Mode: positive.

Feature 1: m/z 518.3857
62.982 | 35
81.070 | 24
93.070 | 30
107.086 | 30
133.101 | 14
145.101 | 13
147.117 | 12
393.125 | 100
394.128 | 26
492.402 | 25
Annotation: Best ion formula, uncertain: C31H52NO5+. Retention time: 275 s.
Peaks:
- 147.117 C11H15+
- 145.101 C11H13+
- 133.101 C10H13+
- 107.086 C8H11+
- 93.070 C7H9+
- 81.070 C6H9+

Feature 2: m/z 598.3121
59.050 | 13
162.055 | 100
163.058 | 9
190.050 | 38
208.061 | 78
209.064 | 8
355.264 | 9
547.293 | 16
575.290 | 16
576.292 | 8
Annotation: Small ions: 59.050 C3H7O+. Retention time: 276 s.

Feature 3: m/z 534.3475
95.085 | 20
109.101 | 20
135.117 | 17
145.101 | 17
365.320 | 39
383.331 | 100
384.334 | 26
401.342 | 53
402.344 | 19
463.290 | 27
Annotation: Ion C27H52NO7S+, likely [M+NH4]+ of C27H48O7S; structure open. Retention time: 276 s.

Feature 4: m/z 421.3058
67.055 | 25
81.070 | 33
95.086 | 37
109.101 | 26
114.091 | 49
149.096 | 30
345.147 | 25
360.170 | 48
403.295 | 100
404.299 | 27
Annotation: Best ion formula, uncertain: C24H41N2O4+. Retention time: 277 s.
Peaks:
- 403.295 C24H39N2O3+ (H2O lost)
- 149.096 C10H13O+
- 114.091 C6H12NO+
- 109.101 C8H13+
- 95.086 C7H11+
- 81.070 C6H9+
- 67.055 C5H7+

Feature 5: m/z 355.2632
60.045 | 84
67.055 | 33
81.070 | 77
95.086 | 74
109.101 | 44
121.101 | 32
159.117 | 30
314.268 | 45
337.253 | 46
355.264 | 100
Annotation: Best ion formula, uncertain: C24H35O2+. Retention time: 277 s.
Peaks:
- 355.264 C24H35O2+ precursor
- 337.253 C24H33O+ (H2O lost)
- 159.117 C12H15+ (C12H20O2 lost)
- 109.101 C8H13+
- 95.086 C7H11+
- 81.070 C6H9+
- 67.055 C5H7+

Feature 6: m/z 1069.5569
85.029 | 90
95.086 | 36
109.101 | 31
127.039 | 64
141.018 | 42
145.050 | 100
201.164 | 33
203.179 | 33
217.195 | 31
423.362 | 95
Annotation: [M+H]+ of C54H84O21; probably Soyasaponin bg, CC1=C(O)C(=O)CC(OC2CC(C)(C)CC3C4=CCC5C6(C)CCC(OC7OC(C(=O)O)C(O)C(O)C7OC7OC(CO)C(O)C(O)C7OC7OC(C)C(O)C(O)C7O)C(C)(CO)C6CCC5(C)C4(C)CCC23C)O1 or a near isomer. Retention time: 277 s.
Peaks:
- 423.362 C30H47O+
- 217.195 C16H25+
- 203.179 C15H23+
- 201.164 C15H21+
- 145.050 C6H9O4+
- 141.018 C6H5O4+
- 127.039 C6H7O3+
- 109.101 C8H13+
- 95.086 C7H11+
- 85.029 C4H5O2+
Structure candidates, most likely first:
- Soyasaponin bg, CC1=C(O)C(=O)CC(OC2CC(C)(C)CC3C4=CCC5C6(C)CCC(OC7OC(C(=O)O)C(O)C(O)C7OC7OC(CO)C(O)C(O)C7OC7OC(C)C(O)C(O)C7O)C(C)(CO)C6CCC5(C)C4(C)CCC23C)O1 as [M+H]+, p=0.21
- Primulic acid, CC1OC(OC2C(OC3CCC4(C)C(CCC5(C)C4CC=C4C6CC(C)(C)CCC6(CO)C(O)CC45C)C3(C)C)OC(C(=O)O)C(OC3OC(COC4OC(CO)C(O)C(O)C4O)C(O)C(O)C3O)C2O)C(O)C(O)C1O as [M+H-2H2O]+, p=0.03
- not listed, p=0.76

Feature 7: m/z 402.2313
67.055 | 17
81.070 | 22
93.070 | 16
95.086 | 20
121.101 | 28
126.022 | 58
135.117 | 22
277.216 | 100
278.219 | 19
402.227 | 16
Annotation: Tentatively the lipid FA 18:3;O amide of taurine (C20H35NO5S, [M+H]+). Retention time: 278 s.
Peaks:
- 402.227 C20H36NO5S+ precursor
- 277.216 C18H29O2+ (C2H7NO3S lost)
- 135.117 C10H15+
- 126.022 C2H8NO3S+
- 95.086 C7H11+
- 93.070 C7H9+
- 81.070 C6H9+
- 67.055 C5H7+

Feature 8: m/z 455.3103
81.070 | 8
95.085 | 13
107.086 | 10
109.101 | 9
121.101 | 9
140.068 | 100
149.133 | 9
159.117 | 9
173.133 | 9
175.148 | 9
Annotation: Best ion formula, uncertain: C27H44NaO4+. This ion alone may not settle the call. Much of the strong signal is not assigned to this ion. Retention time: 278 s.

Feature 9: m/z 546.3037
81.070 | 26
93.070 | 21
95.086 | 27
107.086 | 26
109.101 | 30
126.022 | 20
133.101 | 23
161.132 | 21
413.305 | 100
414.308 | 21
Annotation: Best ion formula, uncertain: C30H44NO8+. Retention time: 279 s.
Peaks:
- 413.305 C27H41O3+ (C3H3NO5 lost)
- 161.132 C12H17+
- 133.101 C10H13+
- 109.101 C8H13+
- 107.086 C8H11+
- 95.086 C7H11+
- 93.070 C7H9+
- 81.070 C6H9+

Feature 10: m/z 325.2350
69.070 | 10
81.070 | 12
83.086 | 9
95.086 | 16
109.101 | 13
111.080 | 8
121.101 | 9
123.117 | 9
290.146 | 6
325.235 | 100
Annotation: Best ion formula, uncertain: C17H34NaO4+. A better scan would help confirm this. Retention time: 279 s.
Peaks:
- 325.235 C17H34NaO4+ precursor
- 123.117 C9H15+
- 111.080 C7H11O+
- 109.101 C8H13+
- 95.086 C7H11+
- 83.086 C6H11+
- 81.070 C6H9+
- 69.070 C5H9+

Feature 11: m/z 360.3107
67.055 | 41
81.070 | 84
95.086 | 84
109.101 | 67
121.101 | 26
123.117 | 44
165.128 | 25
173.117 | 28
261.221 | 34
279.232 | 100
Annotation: Ion C20H42NO4+, likely [M+NH4]+ of C20H38O4; structure open. Retention time: 280 s.
Peaks:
- 279.232 C18H31O2+ (C2H11NO2 lost)
- 261.221 C18H29O+ (C2H13NO3 lost)
- 173.117 C9H17O3+ (C11H25NO lost)
- 165.128 C11H17O+ (C9H25NO3 lost)
- 123.117 C9H15+
- 109.101 C8H13+
- 95.086 C7H11+
- 81.070 C6H9+
- 67.055 C5H7+

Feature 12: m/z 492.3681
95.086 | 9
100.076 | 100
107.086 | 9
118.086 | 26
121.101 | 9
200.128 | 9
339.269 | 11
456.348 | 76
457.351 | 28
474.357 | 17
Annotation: [M+H]+ of C29H49NO5; probably Val-DCA, CC(C)C(NC(=O)CCC(C)C1CCC2C3CCC4CC(O)CCC4(C)C3CC(O)C12C)C(=O)O or a near isomer. Likely class: Steroids and steroid derivatives. Retention time: 280 s.
Peaks:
- 474.357 C29H48NO4+ (H2O lost)
- 456.348 C29H46NO3+ (2 H2O lost)
- 200.128 C10H18NO3+
- 118.086 C5H12NO2+
- 107.086 C8H11+
- 100.076 C5H10NO+
- 95.086 C7H11+

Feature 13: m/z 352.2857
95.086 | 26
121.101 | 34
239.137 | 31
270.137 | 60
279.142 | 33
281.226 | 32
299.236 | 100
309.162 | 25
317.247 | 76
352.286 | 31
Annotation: Ion C21H38NO3+, likely [M+NH4]+ of C21H34O3; structure open. Retention time: 282 s.
Peaks:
- 352.286 C21H38NO3+ precursor
- 317.247 C21H33O2+ (H2O + NH3 lost)
- 299.236 C21H31O+ (2 H2O + NH3 lost)
- 281.226 C21H29+ (H9NO3 lost)
- 95.086 C7H11+
Structure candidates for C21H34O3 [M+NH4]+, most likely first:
- CC(=O)C1CCC2C3CC(O)C4CC(O)CCC4(C)C3CCC12C, p=0.27
- 5alpha-pregnan-3alpha,11beta-diol-20-one, CC(=O)C1CCC2C3CCC4CC(O)CCC4(C)C3C(O)CC12C, p=0.20
- 3alpha,12alpha-Dihydroxy-5beta-pregnan-20-one, CC(=O)C1CCC2C3CCC4CC(O)CCC4(C)C3CC(O)C12C, p=0.10
- CC(=O)C1CCC2C3CCC4CC(O)(O)CCC4(C)C3CCC12C, p=0.06
- 3beta,14beta-dihydroxy-5beta-pregnane-20-one, CC(=O)C1CCC2(O)C3CCC4CC(O)CCC4(C)C3CCC12C, p=0.05
- not listed, p=0.32

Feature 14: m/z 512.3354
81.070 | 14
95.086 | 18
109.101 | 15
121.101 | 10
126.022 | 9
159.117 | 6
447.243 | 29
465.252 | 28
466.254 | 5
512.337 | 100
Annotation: Composition C29H47NNaO5+; not identified further. This ion alone may not settle the call. Retention time: 283 s.
Peaks:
- 512.337 C29H47NNaO5+ precursor
- 159.117 C12H15+
- 109.101 C8H13+
- 95.086 C7H11+
- 81.070 C6H9+

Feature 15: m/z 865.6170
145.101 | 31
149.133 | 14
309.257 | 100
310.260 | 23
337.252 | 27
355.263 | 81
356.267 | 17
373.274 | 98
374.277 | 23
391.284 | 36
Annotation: Small ions: 149.133 C11H17+, 145.101 C11H13+. Retention time: 285 s.

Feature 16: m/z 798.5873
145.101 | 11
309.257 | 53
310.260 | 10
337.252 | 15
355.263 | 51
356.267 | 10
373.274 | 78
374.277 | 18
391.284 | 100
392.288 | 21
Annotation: [2M+NH4]+ of C24H38O4; probably 12-Ketolithocholic acid, CC(CCC(=O)O)C1CCC2C3CCC4CC(O)CCC4(C)C3CC(=O)C12C or a near isomer. Likely class: Steroids and steroid derivatives. This ion alone may not settle the call. Retention time: 285 s.
Peaks:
- 391.284 C24H39O4+
- 373.274 C24H37O3+
- 355.263 C24H35O2+
- 337.252 C24H33O+
- 309.257 C23H33+
- 145.101 C11H13+

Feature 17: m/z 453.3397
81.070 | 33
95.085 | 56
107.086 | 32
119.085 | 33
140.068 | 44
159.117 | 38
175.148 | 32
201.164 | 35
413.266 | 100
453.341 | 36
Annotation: Composition C30H45O3+; not identified further. Retention time: 287 s.
Peaks:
- 453.341 C30H45O3+ precursor
- 201.164 C15H21+
- 175.148 C13H19+
- 159.117 C12H15+
- 119.085 C9H11+
- 107.086 C8H11+
- 95.085 C7H11+
- 81.070 C6H9+

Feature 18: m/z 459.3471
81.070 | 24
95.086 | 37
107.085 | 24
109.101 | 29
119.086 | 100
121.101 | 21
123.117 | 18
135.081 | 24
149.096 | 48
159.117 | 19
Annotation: Best ion formula, uncertain: C29H47O4+. Retention time: 288 s.
Peaks:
- 159.117 C12H15+
- 149.096 C10H13O+
- 135.081 C9H11O+
- 123.117 C9H15+
- 119.086 C9H11+
- 109.101 C8H13+
- 107.085 C8H11+
- 95.086 C7H11+
- 81.070 C6H9+

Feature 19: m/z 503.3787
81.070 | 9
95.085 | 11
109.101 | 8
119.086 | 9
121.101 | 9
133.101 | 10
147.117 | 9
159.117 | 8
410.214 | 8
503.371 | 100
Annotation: Small ions: 159.117 C12H15+, 147.117 C11H15+, 133.101 C10H13+, 119.086 C9H11+, 109.101 C8H13+, 95.085 C7H11+, 81.070 C6H9+. Retention time: 288 s.

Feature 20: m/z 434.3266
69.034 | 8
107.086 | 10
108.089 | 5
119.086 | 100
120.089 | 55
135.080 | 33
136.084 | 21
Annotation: Composition C26H44NO4+; not identified further. A better scan would help confirm this. Retention time: 289 s.
Peaks:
- 135.080 C9H11O+
- 119.086 C9H11+
- 107.086 C8H11+
- 69.034 C4H5O+

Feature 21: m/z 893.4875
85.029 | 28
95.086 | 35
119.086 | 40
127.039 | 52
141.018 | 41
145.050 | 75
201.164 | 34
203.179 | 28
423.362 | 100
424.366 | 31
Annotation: Best ion formula, uncertain: C47H73O16+. Retention time: 289 s.
Peaks:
- 423.362 C30H47O+
- 203.179 C15H23+
- 201.164 C15H21+
- 145.050 C6H9O4+
- 141.018 C6H5O4+
- 127.039 C6H7O3+
- 119.086 C9H11+
- 95.086 C7H11+
- 85.029 C4H5O2+

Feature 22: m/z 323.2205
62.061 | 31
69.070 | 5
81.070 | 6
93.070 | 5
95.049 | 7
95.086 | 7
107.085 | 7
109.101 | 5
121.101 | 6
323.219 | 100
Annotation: Small ions: 109.101 C8H13+, 107.085 C8H11+, 95.086 C7H11+, 93.070 C7H9+, 81.070 C6H9+, 69.070 C5H9+, 62.061 C2H8NO+. Retention time: 289 s.

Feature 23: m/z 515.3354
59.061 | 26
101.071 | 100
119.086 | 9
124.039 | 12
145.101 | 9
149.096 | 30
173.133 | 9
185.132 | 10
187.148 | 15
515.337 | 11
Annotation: Composition C31H47O6+; not identified further. A better scan would help confirm this. Much of the strong signal is not assigned to this ion. Retention time: 290 s.

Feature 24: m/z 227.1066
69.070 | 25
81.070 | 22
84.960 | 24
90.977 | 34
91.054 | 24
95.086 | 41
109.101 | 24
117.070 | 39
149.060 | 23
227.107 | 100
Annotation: Ion C15H15O2+, likely [M+H]+ of C15H14O2; structure open. Retention time: 290 s.

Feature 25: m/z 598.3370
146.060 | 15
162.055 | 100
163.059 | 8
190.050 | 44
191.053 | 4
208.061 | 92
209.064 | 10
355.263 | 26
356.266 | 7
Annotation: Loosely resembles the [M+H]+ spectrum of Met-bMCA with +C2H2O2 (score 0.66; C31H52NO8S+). Retention time: 291 s.

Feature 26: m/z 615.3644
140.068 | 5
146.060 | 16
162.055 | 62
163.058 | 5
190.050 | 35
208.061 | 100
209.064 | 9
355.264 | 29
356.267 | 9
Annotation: Best ion formula, uncertain: C34H51N2O8+. Likely class: Steroids and steroid derivatives. Retention time: 291 s.
Peaks:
- 355.264 C24H35O2+
- 208.061 C10H10NO4+
- 190.050 C10H8NO3+
- 162.055 C9H8NO2+
- 146.060 C9H8NO+

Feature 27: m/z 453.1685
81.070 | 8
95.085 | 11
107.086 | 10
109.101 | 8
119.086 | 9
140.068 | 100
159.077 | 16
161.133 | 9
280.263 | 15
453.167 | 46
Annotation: Small ions: 161.133 C12H17+, 119.086 C9H11+, 109.101 C8H13+, 107.086 C8H11+, 95.085 C7H11+, 81.070 C6H9+. Retention time: 291 s.

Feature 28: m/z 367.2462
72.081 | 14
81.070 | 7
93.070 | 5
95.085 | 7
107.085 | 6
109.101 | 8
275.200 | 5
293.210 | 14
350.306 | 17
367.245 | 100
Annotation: Best ion formula, uncertain: C19H36NaO5+. Retention time: 292 s.
Peaks:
- 367.245 C19H36NaO5+ precursor
- 109.101 C8H13+
- 107.085 C8H11+
- 95.085 C7H11+
- 93.070 C7H9+
- 81.070 C6H9+

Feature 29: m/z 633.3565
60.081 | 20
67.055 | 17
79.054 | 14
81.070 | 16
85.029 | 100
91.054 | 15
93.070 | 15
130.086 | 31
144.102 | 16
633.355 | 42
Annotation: Small ions: 93.070 C7H9+, 91.054 C7H7+, 85.029 C4H5O2+, 81.070 C6H9+, 79.054 C6H7+, 67.055 C5H7+, 60.081 C3H10N+. Retention time: 292 s.

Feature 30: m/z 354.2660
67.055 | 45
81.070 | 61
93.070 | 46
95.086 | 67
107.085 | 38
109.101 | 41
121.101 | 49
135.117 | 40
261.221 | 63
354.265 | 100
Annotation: Best ion formula, uncertain: C20H36NO4+. Retention time: 293 s.
Peaks:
- 354.265 C20H36NO4+ precursor
- 261.221 C18H29O+ (C2H7NO3 lost)
- 135.117 C10H15+
- 109.101 C8H13+
- 107.085 C8H11+
- 95.086 C7H11+
- 93.070 C7H9+
- 81.070 C6H9+
- 67.055 C5H7+

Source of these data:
Organism: Mus musculus
Instrument: Q Exactive
Preparation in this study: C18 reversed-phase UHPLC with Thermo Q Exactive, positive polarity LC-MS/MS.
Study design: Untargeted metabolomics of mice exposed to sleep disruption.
Treatment: sleep disruption (group not specified)
Strain: C57BL/6N
Method: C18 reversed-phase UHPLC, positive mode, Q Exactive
Study: ONR MouseStudy
MassIVE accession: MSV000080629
